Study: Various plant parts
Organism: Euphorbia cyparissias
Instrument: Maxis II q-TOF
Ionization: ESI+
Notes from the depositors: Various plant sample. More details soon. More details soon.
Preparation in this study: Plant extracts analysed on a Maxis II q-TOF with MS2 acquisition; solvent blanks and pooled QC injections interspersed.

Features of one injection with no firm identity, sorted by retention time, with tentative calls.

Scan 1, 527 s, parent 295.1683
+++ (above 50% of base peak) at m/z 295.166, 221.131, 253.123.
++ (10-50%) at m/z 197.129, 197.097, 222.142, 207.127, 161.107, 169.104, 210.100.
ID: Tentative composition C20H23O2+. Much of the strong signal is not assigned to this ion.

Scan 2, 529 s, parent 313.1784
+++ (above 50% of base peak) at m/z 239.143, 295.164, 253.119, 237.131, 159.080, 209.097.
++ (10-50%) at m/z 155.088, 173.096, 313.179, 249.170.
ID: C20H25O3+; most likely C20H24O3 as [M+H]+. No structure assigned.
Annotated peaks: 159.080: C11H11O+ loss of C9H14O2; 173.096: C12H13O+ loss of C8H12O2; 209.097: C15H13O+ loss of C5H12O2; 239.143: C17H19O+ loss of C3H6O2; 253.119: C17H17O2+ loss of C3H8O; 313.179: precursor

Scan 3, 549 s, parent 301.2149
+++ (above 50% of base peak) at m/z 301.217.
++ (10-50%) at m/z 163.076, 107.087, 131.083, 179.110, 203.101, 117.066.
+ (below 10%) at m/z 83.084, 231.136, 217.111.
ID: Tentative composition C20H29O2+.
Chance of each structure for C20H28O2 [M+H]+: Jolkinolide E, CC1=C2C=C3CCC4C(C)(C)CCCC4(C)C3CC2OC1=O 0.15; Etynodiol, C#CC1(O)CCC2C3CCC4=CC(O)CCC4C3CCC21C 0.15; CCc1c(C(=O)O)ccc2c1CCC1C(C)(C)CCCC21C 0.05; something else 0.65
Annotated peaks: 83.084: C6H11+; 107.087: C8H11+ loss of C12H18O2; 163.076: C10H11O2+ loss of C10H18; 231.136: C15H19O2+ loss of C5H10; 301.217: precursor

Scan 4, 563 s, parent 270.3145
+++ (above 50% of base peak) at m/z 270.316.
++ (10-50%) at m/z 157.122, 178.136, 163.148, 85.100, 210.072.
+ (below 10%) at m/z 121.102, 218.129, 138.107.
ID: Tentative composition C18H40N+.

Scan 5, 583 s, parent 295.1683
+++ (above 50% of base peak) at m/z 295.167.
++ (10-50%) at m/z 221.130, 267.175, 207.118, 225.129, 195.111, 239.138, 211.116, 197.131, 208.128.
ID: C20H23O2+; most likely C20H22O2 as [M+H]+. No structure assigned.

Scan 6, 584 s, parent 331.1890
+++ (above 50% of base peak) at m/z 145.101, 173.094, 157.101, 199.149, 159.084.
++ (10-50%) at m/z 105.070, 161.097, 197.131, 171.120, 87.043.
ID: Tentative composition C20H27O4+. Another ion of the same compound would help confirm this.
Annotated peaks: 87.043: C4H7O2+; 105.070: C8H9+; 145.101: C11H13+ loss of C9H14O4; 157.101: C12H13+ loss of C8H14O4; 161.097: C11H13O+ loss of C9H14O3; 173.094: C12H13O+ loss of C8H14O3; 197.131: C15H17+ loss of C5H10O4; 199.149: C15H19+ loss of C5H8O4

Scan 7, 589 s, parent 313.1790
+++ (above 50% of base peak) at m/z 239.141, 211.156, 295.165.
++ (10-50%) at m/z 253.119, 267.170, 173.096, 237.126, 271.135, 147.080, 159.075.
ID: C20H25O3+; most likely C20H24O3 as [M+H]+. No structure assigned.
Annotated peaks: 147.080: C10H11O+ loss of C10H14O2; 173.096: C12H13O+ loss of C8H12O2; 237.126: C17H17O+ loss of C3H8O2; 239.141: C17H19O+ loss of C3H6O2; 253.119: C17H17O2+ loss of C3H8O; 271.135: C17H19O3+ loss of C3H6

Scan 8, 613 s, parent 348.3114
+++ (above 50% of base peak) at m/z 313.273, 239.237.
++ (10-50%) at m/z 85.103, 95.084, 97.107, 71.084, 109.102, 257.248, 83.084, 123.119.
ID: Likely the lipid MG 16:0 (C19H38O4, [M+NH4]+).
Annotated peaks: 71.084: C5H11+; 83.084: C6H11+; 95.084: C7H11+; 109.102: C8H13+; 239.237: C16H31O+ loss of C3H11NO3; 257.248: C16H33O2+ loss of C3H9NO2; 313.273: C19H37O3+ loss of H2O + NH3
